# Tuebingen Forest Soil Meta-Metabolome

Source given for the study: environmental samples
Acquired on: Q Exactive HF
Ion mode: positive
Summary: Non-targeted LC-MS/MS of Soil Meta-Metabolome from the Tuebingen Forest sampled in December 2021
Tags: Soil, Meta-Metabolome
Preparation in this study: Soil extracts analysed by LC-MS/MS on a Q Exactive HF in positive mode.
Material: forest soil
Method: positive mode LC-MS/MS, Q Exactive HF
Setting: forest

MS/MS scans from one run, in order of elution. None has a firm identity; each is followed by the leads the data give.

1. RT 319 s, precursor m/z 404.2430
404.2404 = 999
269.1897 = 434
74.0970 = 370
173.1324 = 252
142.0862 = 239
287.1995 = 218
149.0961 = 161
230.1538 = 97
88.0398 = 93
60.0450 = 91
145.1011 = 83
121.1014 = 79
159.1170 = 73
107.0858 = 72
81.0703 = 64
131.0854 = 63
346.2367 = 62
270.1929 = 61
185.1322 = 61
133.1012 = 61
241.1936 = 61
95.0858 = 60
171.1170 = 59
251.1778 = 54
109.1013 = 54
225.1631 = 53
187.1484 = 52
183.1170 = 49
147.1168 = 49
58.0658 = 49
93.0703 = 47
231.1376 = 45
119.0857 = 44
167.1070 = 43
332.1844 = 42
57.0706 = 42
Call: Ranked ion formulas (unconfirmed): C23H34NO5+ (74% of fragment height). Under C23H34NO5+: fragments: 269.1897 C19H25O+, 231.1376 C15H19O2+, 230.1538 C15H20NO+, 187.1484 C14H19+, 185.1322 C14H17+, 183.1170 C14H15+, 171.1170 C13H15+, 167.1070 C10H15O2+, 142.0862 C7H12NO2+, 119.0857 C9H11+, 109.1013 C8H13+, 107.0858 C8H11+, 95.0858 C7H11+, 93.0703 C7H9+, 88.0398 C3H6NO2+, 81.0703 C6H9+, 74.0970 C4H12N+, 60.0450 C2H6NO+, 58.0658 C3H8N+, 57.0706 C4H9+.

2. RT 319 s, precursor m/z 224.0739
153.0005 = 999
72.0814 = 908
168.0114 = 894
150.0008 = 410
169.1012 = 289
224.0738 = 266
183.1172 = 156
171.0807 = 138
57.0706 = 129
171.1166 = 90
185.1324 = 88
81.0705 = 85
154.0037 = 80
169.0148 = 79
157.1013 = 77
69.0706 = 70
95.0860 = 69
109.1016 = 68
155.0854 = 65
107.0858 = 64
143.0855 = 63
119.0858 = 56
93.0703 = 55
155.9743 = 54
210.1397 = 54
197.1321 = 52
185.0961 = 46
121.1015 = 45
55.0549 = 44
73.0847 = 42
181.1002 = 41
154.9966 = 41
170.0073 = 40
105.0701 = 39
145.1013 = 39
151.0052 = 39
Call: Ion formula probably C11H14NO2S+. Estimated probability 0.71.
Structure candidates for C11H13NO2S [M+H]+, most likely first: 2-butyl-1-oxo-1,2-benzothiazol-3-one, CCCCN1C(=O)c2ccccc2S1=O (0.26) | 2-(2-methylpropyl)-1-oxo-1,2-benzothiazol-3-one, CC(C)CN1C(=O)c2ccccc2S1=O (0.07) | other (0.67)
Assigned peaks: 55.0549 C4H7+ | 57.0706 C4H9+ | 69.0706 C5H9+ | 72.0814 C4H10N+ | 81.0705 C6H9+ | 93.0703 C7H9+ | 95.0860 C7H11+ | 107.0858 C8H11+ | 109.1016 C8H13+ | 119.0858 C9H11+ | 143.0855 C11H11+ (loss of H3NO2S) | 150.0008 C7H4NOS+ (loss of C4H10O) | 153.0005 C7H5O2S+ (loss of C4H9N) | 168.0114 C7H6NO2S+ (loss of C4H8) | 224.0738 precursor

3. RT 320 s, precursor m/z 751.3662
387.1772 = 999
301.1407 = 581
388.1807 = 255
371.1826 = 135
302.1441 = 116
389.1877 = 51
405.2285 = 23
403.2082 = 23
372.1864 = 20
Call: Ion formula probably C40H56NaO12+.

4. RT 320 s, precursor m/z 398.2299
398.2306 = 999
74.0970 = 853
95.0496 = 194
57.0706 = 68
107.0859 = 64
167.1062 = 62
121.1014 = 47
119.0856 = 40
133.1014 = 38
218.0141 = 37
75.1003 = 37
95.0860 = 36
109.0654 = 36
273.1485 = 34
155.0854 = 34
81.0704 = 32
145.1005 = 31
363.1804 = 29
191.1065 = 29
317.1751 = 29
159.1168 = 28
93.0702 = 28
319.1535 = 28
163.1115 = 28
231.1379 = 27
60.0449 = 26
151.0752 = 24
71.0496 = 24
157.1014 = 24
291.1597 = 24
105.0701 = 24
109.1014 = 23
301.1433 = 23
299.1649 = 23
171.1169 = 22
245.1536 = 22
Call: Ion C22H33NNaO4+, likely [M+Na]+ of C22H33NO4; structure open. Estimated probability 0.82.
Structure candidates for C22H33NO4 [M+Na]+, most likely first: CC1(C(=O)O)CCCC2(C)C1CCC1(C)C3=C(CCC12)CN(CCO)C3=O (in silico) (0.05) | C=C1C2CCC3(C(O)CC4C5(C)CCCC4(C4OCCN4C5O)C3C2)C1O (0.05) | other (0.90)
Assigned peaks: 57.0706 C4H9+ | 74.0970 C4H12N+ | 95.0496 C6H7O+ | 95.0860 C7H11+ | 107.0859 C8H11+ | 109.0654 C7H9O+ | 119.0856 C9H11+ | 167.1062 C10H15O2+ | 273.1485 C17H21O3+ | 398.2306 precursor

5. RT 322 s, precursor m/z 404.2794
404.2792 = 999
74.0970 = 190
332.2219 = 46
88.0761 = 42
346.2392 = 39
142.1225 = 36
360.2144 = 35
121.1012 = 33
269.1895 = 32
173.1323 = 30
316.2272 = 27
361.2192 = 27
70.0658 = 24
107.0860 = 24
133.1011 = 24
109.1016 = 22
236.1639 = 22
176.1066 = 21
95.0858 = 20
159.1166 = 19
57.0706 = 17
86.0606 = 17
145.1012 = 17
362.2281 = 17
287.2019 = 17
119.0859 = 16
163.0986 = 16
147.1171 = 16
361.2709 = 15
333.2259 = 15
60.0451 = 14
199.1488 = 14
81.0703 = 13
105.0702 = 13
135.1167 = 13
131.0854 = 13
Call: Ion formula probably C24H38NO4+. Estimated probability 0.83.
Assigned peaks: 57.0706 C4H9+ | 60.0451 C2H6NO+ | 70.0658 C4H8N+ | 74.0970 C4H12N+ | 81.0703 C6H9+ | 86.0606 C4H8NO+ | 88.0761 C4H10NO+ | 95.0858 C7H11+ | 105.0702 C8H9+ | 107.0860 C8H11+ | 109.1016 C8H13+ | 119.0859 C9H11+ | 142.1225 C8H16NO+ | 176.1066 C11H14NO+ | 199.1488 C15H19+ | 236.1639 C14H22NO2+ | 269.1895 C19H25O+ | 287.2019 C19H27O2+ | 316.2272 C20H30NO2+ (loss of C4H8O2) | 332.2219 C20H30NO3+ (loss of C4H8O) | 346.2392 C21H32NO3+ (loss of C3H6O) | 404.2792 precursor

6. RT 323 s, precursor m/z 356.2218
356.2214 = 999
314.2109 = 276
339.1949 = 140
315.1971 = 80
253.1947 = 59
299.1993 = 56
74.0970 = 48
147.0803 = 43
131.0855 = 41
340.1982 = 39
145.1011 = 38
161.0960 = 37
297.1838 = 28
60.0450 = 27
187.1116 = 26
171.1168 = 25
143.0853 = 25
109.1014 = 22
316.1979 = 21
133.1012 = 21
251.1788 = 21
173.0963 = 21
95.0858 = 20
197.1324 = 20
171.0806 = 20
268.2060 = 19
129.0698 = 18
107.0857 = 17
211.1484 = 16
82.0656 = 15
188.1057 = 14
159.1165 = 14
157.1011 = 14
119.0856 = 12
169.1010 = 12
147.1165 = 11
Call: Composition C22H30NO3+; not identified further.

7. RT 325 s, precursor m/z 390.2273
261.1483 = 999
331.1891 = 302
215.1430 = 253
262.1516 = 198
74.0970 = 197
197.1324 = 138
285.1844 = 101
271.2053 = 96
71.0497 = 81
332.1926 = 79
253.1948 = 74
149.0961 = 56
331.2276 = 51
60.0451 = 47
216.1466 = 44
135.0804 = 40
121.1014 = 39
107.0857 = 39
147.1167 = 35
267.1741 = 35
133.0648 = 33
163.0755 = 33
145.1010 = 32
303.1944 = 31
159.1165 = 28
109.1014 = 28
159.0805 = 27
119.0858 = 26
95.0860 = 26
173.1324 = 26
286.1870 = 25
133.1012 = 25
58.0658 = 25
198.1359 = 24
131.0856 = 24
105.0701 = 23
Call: Ion C22H32NO5+, likely [M+NH4]+ of C22H28O5; structure open. Estimated probability 0.70.
Assigned peaks: 71.0497 C4H7O+ | 135.0804 C9H11O+ | 197.1324 C15H17+ | 215.1430 C15H19O+ | 253.1948 C19H25+ | 261.1483 C16H21O3+ | 271.2053 C19H27O+ | 285.1844 C19H25O2+ | 331.2276 C21H31O3+ (loss of CHNO2)

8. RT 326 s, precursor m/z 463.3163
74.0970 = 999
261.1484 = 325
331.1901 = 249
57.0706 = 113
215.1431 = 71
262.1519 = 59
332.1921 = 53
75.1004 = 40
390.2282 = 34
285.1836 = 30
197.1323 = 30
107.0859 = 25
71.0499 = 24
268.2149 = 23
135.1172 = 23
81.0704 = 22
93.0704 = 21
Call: Ion formula probably C26H43N2O5+. Another ion of the same compound would help confirm this. Estimated probability 0.51.
Assigned peaks: 57.0706 C4H9+ | 74.0970 C4H12N+ | 215.1431 C15H19O+ | 261.1484 C16H21O3+ | 331.1901 C20H27O4+

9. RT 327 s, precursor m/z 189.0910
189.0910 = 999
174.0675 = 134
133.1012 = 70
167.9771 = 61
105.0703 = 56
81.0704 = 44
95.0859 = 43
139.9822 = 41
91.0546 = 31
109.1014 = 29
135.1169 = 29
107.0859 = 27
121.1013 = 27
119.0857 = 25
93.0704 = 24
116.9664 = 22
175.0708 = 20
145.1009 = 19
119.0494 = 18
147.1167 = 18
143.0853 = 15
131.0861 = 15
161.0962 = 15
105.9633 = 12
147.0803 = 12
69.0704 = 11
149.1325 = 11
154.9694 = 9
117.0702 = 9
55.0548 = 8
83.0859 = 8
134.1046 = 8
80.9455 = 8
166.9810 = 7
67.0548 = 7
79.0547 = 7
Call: Ion formula probably C12H13O2+. Estimated probability 0.77.
Assigned peaks: 55.0548 C4H7+ | 67.0548 C5H7+ | 69.0704 C5H9+ | 79.0547 C6H7+ | 81.0704 C6H9+ | 91.0546 C7H7+ (loss of C5H6O2) | 93.0704 C7H9+ (loss of C5H4O2) | 105.0703 C8H9+ (loss of C4H4O2) | 107.0859 C8H11+ (loss of C4H2O2) | 117.0702 C9H9+ (loss of C3H4O2) | 119.0494 C8H7O+ (loss of C4H6O) | 119.0857 C9H11+ (loss of C3H2O2) | 143.0853 C11H11+ (loss of CH2O2) | 147.0803 C10H11O+ (loss of C2H2O) | 161.0962 C11H13O+ (loss of CO) | 174.0675 C11H10O2+• | 189.0910 precursor

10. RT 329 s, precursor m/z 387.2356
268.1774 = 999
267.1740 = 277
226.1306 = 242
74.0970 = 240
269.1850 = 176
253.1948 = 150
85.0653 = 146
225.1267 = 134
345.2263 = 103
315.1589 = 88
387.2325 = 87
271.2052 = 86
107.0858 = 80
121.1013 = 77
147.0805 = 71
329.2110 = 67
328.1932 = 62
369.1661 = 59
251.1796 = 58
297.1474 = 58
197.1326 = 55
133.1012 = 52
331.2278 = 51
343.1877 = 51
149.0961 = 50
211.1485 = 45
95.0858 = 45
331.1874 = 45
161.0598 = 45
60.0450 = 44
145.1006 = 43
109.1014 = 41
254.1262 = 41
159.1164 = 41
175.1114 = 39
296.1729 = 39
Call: Ion formula probably C23H32NO4+. What was isolated is the M+1 isotope of that ion.

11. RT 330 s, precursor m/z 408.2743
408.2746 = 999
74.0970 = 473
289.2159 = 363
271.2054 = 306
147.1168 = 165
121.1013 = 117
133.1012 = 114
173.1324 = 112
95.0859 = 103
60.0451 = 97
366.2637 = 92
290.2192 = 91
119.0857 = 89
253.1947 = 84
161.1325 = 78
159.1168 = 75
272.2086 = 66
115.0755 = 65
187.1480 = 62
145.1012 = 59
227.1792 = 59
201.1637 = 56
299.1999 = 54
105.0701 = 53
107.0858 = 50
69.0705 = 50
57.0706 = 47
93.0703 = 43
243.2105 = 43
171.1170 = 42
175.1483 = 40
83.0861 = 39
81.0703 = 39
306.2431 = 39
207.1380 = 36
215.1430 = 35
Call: Ion formula probably C23H38NO5+. Estimated probability 0.79.
Assigned peaks: 57.0706 C4H9+ | 60.0451 C2H6NO+ | 69.0705 C5H9+ | 74.0970 C4H12N+ | 81.0703 C6H9+ | 83.0861 C6H11+ | 93.0703 C7H9+ | 95.0859 C7H11+ | 105.0701 C8H9+ | 107.0858 C8H11+ | 115.0755 C6H11O2+ | 119.0857 C9H11+ | 161.1325 C12H17+ | 171.1170 C13H15+ | 175.1483 C13H19+ | 187.1480 C14H19+ | 201.1637 C15H21+ | 207.1380 C13H19O2+ | 215.1430 C15H19O+ | 227.1792 C17H23+ | 243.2105 C18H27+ | 271.2054 C19H27O+ | 289.2159 C19H29O2+ | 306.2431 C19H32NO2+ | 366.2637 C21H36NO4+ (loss of C2H2O) | 408.2746 precursor

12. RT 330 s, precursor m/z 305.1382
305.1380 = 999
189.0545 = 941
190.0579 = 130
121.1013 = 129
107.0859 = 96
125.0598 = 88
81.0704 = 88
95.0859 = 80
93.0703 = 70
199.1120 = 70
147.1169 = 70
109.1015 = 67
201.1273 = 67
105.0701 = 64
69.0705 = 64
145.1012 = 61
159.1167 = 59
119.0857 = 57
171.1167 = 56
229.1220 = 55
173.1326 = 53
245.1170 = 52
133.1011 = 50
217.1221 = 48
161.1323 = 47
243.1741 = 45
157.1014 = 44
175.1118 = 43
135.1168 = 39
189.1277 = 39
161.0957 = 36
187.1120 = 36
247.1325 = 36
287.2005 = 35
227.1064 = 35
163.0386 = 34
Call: Ion C17H21O5+, likely [M+H]+ of C17H20O5; structure open. Estimated probability 0.84.
Assigned peaks: 69.0705 C5H9+ | 81.0704 C6H9+ | 93.0703 C7H9+ | 95.0859 C7H11+ | 105.0701 C8H9+ | 107.0859 C8H11+ | 109.1015 C8H13+ | 119.0857 C9H11+ | 125.0598 C7H9O2+ | 157.1014 C12H13+ | 161.1323 C12H17+ | 171.1167 C13H15+ | 175.1118 C12H15O+ | 189.0545 C11H9O3+ | 189.1277 C13H17O+ | 199.1120 C14H15O+ | 201.1273 C14H17O+ | 217.1221 C14H17O2+ (loss of C3H4O3) | 229.1220 C15H17O2+ (loss of C2H4O3) | 245.1170 C15H17O3+ (loss of C2H4O2) | 305.1380 precursor

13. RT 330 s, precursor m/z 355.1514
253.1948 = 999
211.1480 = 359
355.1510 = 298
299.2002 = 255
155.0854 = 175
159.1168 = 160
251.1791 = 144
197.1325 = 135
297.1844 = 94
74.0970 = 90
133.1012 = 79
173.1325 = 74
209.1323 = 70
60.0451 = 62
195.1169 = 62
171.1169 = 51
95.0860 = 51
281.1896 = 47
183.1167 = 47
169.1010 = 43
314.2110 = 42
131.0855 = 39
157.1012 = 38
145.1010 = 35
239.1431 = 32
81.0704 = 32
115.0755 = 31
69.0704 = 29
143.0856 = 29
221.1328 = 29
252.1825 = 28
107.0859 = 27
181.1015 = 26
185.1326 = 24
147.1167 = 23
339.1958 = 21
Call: Composition C19H24NaO5+; not identified further. Another ion of the same compound would help confirm this.

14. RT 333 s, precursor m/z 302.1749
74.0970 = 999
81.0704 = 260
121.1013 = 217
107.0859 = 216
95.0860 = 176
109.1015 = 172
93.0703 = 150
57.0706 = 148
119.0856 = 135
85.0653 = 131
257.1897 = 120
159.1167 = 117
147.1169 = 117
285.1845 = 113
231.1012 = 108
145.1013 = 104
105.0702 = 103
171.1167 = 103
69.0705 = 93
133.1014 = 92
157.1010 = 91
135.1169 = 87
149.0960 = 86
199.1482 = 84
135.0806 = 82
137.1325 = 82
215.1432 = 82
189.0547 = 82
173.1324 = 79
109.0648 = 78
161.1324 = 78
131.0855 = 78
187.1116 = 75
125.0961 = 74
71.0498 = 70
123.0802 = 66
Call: Ion formula probably C18H24NO3+. Estimated probability 0.83.
Assigned peaks: 57.0706 C4H9+ | 69.0705 C5H9+ | 71.0498 C4H7O+ | 81.0704 C6H9+ | 85.0653 C5H9O+ | 93.0703 C7H9+ | 95.0860 C7H11+ | 105.0702 C8H9+ | 107.0859 C8H11+ | 109.0648 C7H9O+ | 109.1015 C8H13+ | 119.0856 C9H11+ | 123.0802 C8H11O+ | 125.0961 C8H13O+ | 135.0806 C9H11O+ | 137.1325 C10H17+ | 157.1010 C12H13+ | 161.1324 C12H17+ | 171.1167 C13H15+ | 187.1116 C13H15O+ | 189.0547 C11H9O3+ | 199.1482 C15H19+ | 215.1432 C15H19O+ (loss of C3H5NO2) | 231.1012 C14H15O3+ (loss of C4H9N)

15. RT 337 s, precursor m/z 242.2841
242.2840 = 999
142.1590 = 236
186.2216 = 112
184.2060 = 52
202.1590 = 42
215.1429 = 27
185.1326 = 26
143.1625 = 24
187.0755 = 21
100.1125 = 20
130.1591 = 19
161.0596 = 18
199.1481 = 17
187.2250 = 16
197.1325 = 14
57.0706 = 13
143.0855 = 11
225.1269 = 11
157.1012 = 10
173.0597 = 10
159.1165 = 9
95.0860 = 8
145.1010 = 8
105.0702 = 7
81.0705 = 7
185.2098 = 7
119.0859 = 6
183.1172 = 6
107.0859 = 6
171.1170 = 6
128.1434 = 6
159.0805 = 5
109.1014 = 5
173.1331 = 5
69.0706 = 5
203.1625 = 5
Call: Composition C16H36N+; not identified further. This scan alone may not settle the call. Estimated probability 0.95.
Assigned peaks: 57.0706 C4H9+ | 100.1125 C6H14N+ | 130.1591 C8H20N+ | 142.1590 C9H20N+ | 184.2060 C12H26N+ (loss of C4H10) | 186.2216 C12H28N+ (loss of C4H8) | 242.2840 precursor

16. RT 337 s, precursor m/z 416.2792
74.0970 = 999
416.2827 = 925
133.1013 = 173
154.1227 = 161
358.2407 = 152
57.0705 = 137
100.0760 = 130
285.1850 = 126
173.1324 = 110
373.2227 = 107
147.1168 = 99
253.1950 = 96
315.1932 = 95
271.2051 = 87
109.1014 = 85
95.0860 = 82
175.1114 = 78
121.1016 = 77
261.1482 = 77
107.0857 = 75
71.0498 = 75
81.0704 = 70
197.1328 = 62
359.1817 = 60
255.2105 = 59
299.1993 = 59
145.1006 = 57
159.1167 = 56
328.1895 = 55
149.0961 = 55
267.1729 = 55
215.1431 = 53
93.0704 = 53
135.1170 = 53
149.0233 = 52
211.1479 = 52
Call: Ranked ion formulas (unconfirmed): C25H38NO4+ (69% of fragment height). Top candidate: [M+H]+ of C25H37NO4. Under C25H38NO4+: main product ions: 285.1850 C19H25O2+, 271.2051 C19H27O+, 261.1482 C16H21O3+, 255.2105 C19H27+, 253.1950 C19H25+, 215.1431 C15H19O+, 211.1479 C16H19+, 197.1328 C15H17+, 175.1114 C12H15O+, 154.1227 C9H16NO+, 149.0233 C8H5O3+, 109.1014 C8H13+, 107.0857 C8H11+, 100.0760 C5H10NO+, 95.0860 C7H11+, 93.0704 C7H9+, 81.0704 C6H9+, 74.0970 C4H12N+, 71.0498 C4H7O+, 57.0705 C4H9+.
